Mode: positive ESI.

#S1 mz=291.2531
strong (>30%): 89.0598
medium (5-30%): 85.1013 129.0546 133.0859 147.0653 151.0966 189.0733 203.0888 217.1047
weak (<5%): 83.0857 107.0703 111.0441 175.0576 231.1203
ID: Assigned ions: 151.0966 C6H15O4+, 107.0703 C4H11O3+, 85.1013 C6H13+. Tentatively 2-[2-(2-decoxyethoxy)ethoxy]ethanol, CCCCCCCCCCOCCOCCOCCO or a related isomer (C16H34O4, [M+H]+). Estimated probability 0.55. Observed at 10.4 min.
Chance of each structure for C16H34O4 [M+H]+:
  2-[2-(2-decoxyethoxy)ethoxy]ethanol, CCCCCCCCCCOCCOCCOCCO, p=55%
  2-[2-[2-(8-methylnonoxy)ethoxy]ethoxy]ethanol, CC(C)CCCCCCCOCCOCCOCCO, p=7%
  2-[2-[2-(3-methylnonoxy)ethoxy]ethoxy]ethanol, CCCCCCC(C)CCOCCOCCOCCO, p=3%
  2-[2-[2-(7-methylnonoxy)ethoxy]ethoxy]ethanol, CCC(C)CCCCCCOCCOCCOCCO, p=3%
  other, p=32%

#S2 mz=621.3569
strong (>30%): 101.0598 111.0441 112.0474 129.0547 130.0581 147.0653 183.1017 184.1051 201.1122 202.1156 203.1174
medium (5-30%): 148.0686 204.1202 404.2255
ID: By mass alone: 147.0653 C6H11O4+, 111.0441 C6H7O2+, 101.0598 C5H9O2+. Observed at 10.3 min.

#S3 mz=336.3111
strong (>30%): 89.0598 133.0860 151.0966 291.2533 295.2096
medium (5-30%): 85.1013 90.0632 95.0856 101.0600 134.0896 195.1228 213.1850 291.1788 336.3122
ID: [M+NH4]+ of C18H38O4; probably Triethylene Glycol Monododecyl Ether, CCCCCCCCCCCCOCCOCCOCCO or a near isomer. Estimated probability 0.85. Observed at 10.5 min.
Chance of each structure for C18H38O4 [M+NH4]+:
  Triethylene Glycol Monododecyl Ether, CCCCCCCCCCCCOCCOCCOCCO, p=42%
  other, p=58%

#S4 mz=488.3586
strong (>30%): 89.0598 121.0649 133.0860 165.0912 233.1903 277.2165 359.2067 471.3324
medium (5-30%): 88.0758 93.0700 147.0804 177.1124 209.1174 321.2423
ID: Peaks explained: 359.2067 C18H31O7+, 165.0912 C10H13O2+, 121.0649 C8H9O+. Likely CC(C)(C)CC(C)(C)c1ccc(OCCOCCOCCOCCOCCOCCO)cc1 (C26H46O7, [M+NH4]+). Class: Benzene and substituted derivatives. Estimated probability 0.77. Observed at 10.5 min.
Chance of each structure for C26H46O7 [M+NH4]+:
  CC(C)(C)CC(C)(C)c1ccc(OCCOCCOCCOCCOCCOCCO)cc1, p=77%
  other, p=23%

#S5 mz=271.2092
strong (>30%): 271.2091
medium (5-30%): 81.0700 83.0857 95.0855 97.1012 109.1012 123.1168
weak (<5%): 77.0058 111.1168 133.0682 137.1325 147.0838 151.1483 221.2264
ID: Likely formula C16H30OS ([M+H]+, ion C16H31OS+). Estimated probability 0.88. Observed at 10.5 min.

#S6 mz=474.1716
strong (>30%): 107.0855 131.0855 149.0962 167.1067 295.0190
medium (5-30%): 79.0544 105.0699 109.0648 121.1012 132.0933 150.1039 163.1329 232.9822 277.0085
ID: By mass alone: 163.1329 C8H19O3+, 149.0962 C10H13O+, 131.0855 C10H11+, 121.1012 C9H13+, 109.0648 C7H9O+, 107.0855 C8H11+, 105.0699 C8H9+, 79.0544 C6H7+. Observed at 10.5 min.

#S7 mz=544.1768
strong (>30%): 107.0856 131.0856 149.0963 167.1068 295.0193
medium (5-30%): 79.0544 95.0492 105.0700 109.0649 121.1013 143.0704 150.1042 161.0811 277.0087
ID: Ranked ion formulas (unconfirmed): C18H36NNaO14P+, score 0.17. By mass alone: 167.1068 C10H15O2+, 161.0811 C7H13O4+, 149.0963 C10H13O+, 131.0856 C10H11+, 121.1013 C9H13+, 109.0649 C7H9O+, 107.0856 C8H11+, 105.0700 C8H9+. Observed at 10.4 min.

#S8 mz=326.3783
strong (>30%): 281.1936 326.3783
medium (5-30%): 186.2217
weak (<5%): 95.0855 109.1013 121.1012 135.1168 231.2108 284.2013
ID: Ion formula probably C22H48N+. Observed at 10.3 min.

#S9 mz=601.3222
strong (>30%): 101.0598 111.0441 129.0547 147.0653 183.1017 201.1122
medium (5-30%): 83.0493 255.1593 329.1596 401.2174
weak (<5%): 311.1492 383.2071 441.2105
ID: [M+H]+ of C30H48O12; probably (AA-BD)3 cyclic, O=C1CCCCC(=O)OCCCCOC(=O)CCCCC(=O)OCCCCOC(=O)CCCCC(=O)OCCCCO1 or a near isomer. Class: Carboxylic acids and derivatives. Estimated probability 0.77. Observed at 10.3 min.
Chance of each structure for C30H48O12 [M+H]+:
  (AA-BD)3 cyclic, O=C1CCCCC(=O)OCCCCOC(=O)CCCCC(=O)OCCCCOC(=O)CCCCC(=O)OCCCCO1, p=40%
  other, p=60%

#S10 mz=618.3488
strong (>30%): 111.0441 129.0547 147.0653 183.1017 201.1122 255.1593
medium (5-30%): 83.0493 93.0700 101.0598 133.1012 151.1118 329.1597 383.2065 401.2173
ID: Assigned ions: 255.1593 C14H23O4+, 201.1122 C10H17O4+, 183.1017 C10H15O3+, 111.0441 C6H7O2+. Likely (AA-BD)3 cyclic, O=C1CCCCC(=O)OCCCCOC(=O)CCCCC(=O)OCCCCOC(=O)CCCCC(=O)OCCCCO1 (C30H48O12, [M+NH4]+). Class: Carboxylic acids and derivatives. Estimated probability 0.80. Observed at 10.1 min.
Chance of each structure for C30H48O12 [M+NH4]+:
  (AA-BD)3 cyclic, O=C1CCCCC(=O)OCCCCOC(=O)CCCCC(=O)OCCCCOC(=O)CCCCC(=O)OCCCCO1, p=80%
  other, p=20%

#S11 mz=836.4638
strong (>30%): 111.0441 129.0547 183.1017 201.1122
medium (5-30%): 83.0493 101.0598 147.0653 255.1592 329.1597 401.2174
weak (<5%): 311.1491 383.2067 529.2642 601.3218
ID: Likely formula C40H66O17 ([M+NH4]+, ion C40H70NO17+). Estimated probability 0.81. Observed at 9.9 min.
Chance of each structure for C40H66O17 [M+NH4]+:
  O=C(O)CCCCC(=O)OCCCCOC(=O)CCCCC(=O)OCCCCOC(=O)CCCCC(=O)OCCCCOC(=O)CCCCC(=O)OCCCCO (in silico), p=20%
  other, p=80%

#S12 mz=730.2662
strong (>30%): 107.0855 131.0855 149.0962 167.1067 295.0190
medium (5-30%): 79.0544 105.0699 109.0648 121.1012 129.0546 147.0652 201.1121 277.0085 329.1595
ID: Ranked ion formulas (unconfirmed): C27H50NNaO18P+, score 0.09. By mass alone: 167.1067 C10H15O2+, 149.0962 C10H13O+, 147.0652 C6H11O4+, 131.0855 C10H11+, 121.1012 C9H13+, 109.0648 C7H9O+, 107.0855 C8H11+, 105.0699 C8H9+. Observed at 10.3 min.

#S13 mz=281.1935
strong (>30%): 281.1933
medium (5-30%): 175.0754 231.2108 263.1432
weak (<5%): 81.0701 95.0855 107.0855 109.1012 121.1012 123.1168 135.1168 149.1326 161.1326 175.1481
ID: By mass alone: 161.1326 C12H17+, 149.1326 C11H17+, 135.1168 C10H15+, 121.1012 C9H13+, 109.1012 C8H13+, 107.0855 C8H11+, 95.0855 C7H11+, 81.0701 C6H9+. Observed at 10.4 min.

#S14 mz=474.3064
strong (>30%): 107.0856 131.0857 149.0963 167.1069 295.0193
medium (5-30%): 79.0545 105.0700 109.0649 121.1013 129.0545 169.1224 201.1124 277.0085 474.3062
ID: Ion formula probably C24H44NO8+. Another ion of the same compound would help confirm this. Estimated probability 0.74. Observed at 10.2 min.

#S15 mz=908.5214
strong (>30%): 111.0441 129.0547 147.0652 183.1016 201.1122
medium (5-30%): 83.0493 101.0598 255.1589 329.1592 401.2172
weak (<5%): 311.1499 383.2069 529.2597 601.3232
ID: Fragments: 201.1122 C10H17O4+, 183.1016 C10H15O3+, 147.0652 C6H11O4+, 111.0441 C6H7O2+. Likely formula C44H74O18 ([M+NH4]+, ion C44H78NO18+). Estimated probability 0.75. Observed at 10.1 min.

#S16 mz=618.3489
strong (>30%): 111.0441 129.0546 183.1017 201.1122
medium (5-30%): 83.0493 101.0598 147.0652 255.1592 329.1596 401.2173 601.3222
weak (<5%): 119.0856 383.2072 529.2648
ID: Likely (AA-BD)3 cyclic, O=C1CCCCC(=O)OCCCCOC(=O)CCCCC(=O)OCCCCOC(=O)CCCCC(=O)OCCCCO1 (C30H48O12, [M+NH4]+). Class: Carboxylic acids and derivatives. Estimated probability 0.81. Observed at 10.5 min.
Chance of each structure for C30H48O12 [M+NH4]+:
  (AA-BD)3 cyclic, O=C1CCCCC(=O)OCCCCOC(=O)CCCCC(=O)OCCCCOC(=O)CCCCC(=O)OCCCCO1, p=81%
  other, p=19%

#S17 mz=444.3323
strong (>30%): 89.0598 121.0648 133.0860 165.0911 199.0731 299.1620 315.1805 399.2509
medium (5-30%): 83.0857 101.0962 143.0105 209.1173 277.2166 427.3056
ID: Ion formula C24H46NO6+; adduct and structure open. Class: Benzene and substituted derivatives. Estimated probability 1.00. Observed at 10.5 min.

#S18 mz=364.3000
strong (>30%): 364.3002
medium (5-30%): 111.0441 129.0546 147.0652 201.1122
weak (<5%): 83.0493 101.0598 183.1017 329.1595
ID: By mass alone: 147.0652 C6H11O4+, 111.0441 C6H7O2+, 101.0598 C5H9O2+. Observed at 10.1 min.

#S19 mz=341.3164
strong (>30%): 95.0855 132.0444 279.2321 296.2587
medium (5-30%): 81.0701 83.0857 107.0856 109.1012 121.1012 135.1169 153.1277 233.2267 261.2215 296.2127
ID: Ion formula probably C20H41N2O2+. Another ion of the same compound would help confirm this. Estimated probability 0.83. Observed at 10.4 min.

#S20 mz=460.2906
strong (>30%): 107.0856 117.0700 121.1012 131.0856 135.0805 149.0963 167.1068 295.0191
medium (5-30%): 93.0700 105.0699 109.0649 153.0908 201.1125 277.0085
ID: Ion formula probably C23H42NO8+. Another ion of the same compound would help confirm this. Estimated probability 0.77. Observed at 10.2 min.

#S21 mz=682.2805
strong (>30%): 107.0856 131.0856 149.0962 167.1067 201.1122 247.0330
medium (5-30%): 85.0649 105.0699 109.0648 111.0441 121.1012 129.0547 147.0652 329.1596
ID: By mass alone: 167.1067 C10H15O2+, 149.0962 C10H13O+, 147.0652 C6H11O4+, 131.0856 C10H11+, 121.1012 C9H13+, 111.0441 C6H7O2+, 109.0648 C7H9O+, 107.0856 C8H11+. Observed at 10.3 min.

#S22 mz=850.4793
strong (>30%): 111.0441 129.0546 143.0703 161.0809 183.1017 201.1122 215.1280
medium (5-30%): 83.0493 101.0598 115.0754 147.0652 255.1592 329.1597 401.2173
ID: Main product ions: 215.1280 C11H19O4+, 201.1122 C10H17O4+, 111.0441 C6H7O2+. Likely formula C41H68O17 ([M+NH4]+, ion C41H72NO17+). Estimated probability 0.71. Observed at 10.3 min.

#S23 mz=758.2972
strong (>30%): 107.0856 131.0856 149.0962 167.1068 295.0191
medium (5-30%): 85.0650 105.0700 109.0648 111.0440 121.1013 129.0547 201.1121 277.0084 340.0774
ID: By mass alone: 167.1068 C10H15O2+, 149.0962 C10H13O+, 131.0856 C10H11+, 121.1013 C9H13+, 109.0648 C7H9O+, 107.0856 C8H11+, 105.0700 C8H9+, 85.0650 C5H9O+. Observed at 10.3 min.

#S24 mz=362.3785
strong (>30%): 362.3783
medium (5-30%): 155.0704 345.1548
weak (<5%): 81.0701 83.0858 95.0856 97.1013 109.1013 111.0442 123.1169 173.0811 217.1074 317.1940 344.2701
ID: By mass alone: 155.0704 C8H11O3+, 123.1169 C9H15+, 111.0442 C6H7O2+, 109.1013 C8H13+, 97.1013 C7H13+, 95.0856 C7H11+, 83.0858 C6H11+, 81.0701 C6H9+. Observed at 10.2 min.

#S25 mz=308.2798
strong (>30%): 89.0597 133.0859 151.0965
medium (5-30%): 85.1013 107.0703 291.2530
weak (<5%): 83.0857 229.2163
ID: Tentatively 2-[2-(2-decoxyethoxy)ethoxy]ethanol, CCCCCCCCCCOCCOCCOCCO or a related isomer (C16H34O4, [M+NH4]+). Class: Organooxygen compounds. Estimated probability 0.56. Observed at 10.5 min.
Chance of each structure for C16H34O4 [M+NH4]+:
  2-[2-(2-decoxyethoxy)ethoxy]ethanol, CCCCCCCCCCOCCOCCOCCO, p=56%
  2-[2-[2-(8-methylnonoxy)ethoxy]ethoxy]ethanol, CC(C)CCCCCCCOCCOCCOCCO, p=11%
  other, p=33%

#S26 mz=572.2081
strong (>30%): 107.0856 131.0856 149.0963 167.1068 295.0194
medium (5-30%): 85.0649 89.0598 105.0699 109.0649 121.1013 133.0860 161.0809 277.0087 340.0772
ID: Ranked ion formulas (unconfirmed): C20H40NNaO14P+, score 0.17. By mass alone: 167.1068 C10H15O2+, 149.0963 C10H13O+, 131.0856 C10H11+, 121.1013 C9H13+, 107.0856 C8H11+, 105.0699 C8H9+, 89.0598 C4H9O2+, 85.0649 C5H9O+. Possible markers: 89.0598 (polyethylene glycol unit). Observed at 10.4 min.

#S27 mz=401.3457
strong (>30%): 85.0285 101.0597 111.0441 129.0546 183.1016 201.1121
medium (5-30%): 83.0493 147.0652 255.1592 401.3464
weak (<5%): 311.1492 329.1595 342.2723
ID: Ion formula probably C23H46NO4+. What was isolated is the M+1 isotope of that ion. Estimated probability 0.50. Observed at 10.1 min.

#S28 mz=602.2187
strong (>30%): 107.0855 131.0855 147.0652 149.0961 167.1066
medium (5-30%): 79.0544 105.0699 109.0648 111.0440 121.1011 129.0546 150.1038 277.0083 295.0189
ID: Ranked ion formulas (unconfirmed): C21H42NNaO15P+, score 0.19. By mass alone: 149.0961 C10H13O+, 147.0652 C6H11O4+, 131.0855 C10H11+, 121.1011 C9H13+, 111.0440 C6H7O2+, 109.0648 C7H9O+, 107.0855 C8H11+, 105.0699 C8H9+. Observed at 10.1 min.

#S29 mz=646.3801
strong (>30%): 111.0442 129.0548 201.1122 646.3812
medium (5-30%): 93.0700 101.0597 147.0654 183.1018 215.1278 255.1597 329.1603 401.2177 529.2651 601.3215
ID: Likely formula C32H52O12 ([M+NH4]+, ion C32H56NO12+). Estimated probability 0.85. Observed at 10.4 min.

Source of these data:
Source given for the study: environmental samples
MS platform: Q Exactive
Preparation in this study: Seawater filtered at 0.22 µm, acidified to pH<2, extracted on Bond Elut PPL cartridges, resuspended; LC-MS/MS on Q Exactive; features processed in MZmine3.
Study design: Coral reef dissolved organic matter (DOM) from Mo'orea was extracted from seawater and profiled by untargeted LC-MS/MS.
Setting: coral reef, Mo'orea
Material: seawater DOM (PPL extract)
Method: Q Exactive LC-MS/MS, PPL extract
Project: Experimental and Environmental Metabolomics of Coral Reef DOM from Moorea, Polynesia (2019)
